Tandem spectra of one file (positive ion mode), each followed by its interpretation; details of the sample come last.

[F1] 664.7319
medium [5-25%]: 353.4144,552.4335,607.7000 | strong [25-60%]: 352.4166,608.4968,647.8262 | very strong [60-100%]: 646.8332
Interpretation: Likely inorganic or metal-containing ion. Confidence 0.80. RT = 4636 s

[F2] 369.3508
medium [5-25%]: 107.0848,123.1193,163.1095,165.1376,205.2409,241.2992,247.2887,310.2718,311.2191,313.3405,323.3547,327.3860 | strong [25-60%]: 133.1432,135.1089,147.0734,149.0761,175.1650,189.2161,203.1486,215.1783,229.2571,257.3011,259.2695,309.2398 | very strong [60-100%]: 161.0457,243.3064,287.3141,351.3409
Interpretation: Ion formula C27H45+; adduct and structure open. This scan alone may not settle the call. Much of the strong signal is not assigned to this ion. RT = 4640 s

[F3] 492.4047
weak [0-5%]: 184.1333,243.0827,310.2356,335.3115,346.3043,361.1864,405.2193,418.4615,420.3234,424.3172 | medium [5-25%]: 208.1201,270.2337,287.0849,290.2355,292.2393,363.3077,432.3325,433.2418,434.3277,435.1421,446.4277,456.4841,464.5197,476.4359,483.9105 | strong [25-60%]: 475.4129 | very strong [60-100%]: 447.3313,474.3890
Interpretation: Ion formula probably C30H54NO4+. RT = 4643 s

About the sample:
Species: Homo sapiens
Instrument: LTQ Orbitrap Velos
Material: primary lung fibroblasts
Method: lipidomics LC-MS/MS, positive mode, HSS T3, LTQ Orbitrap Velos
Time: 24 h
Treatment: icMERS-CoV infection
Dataset: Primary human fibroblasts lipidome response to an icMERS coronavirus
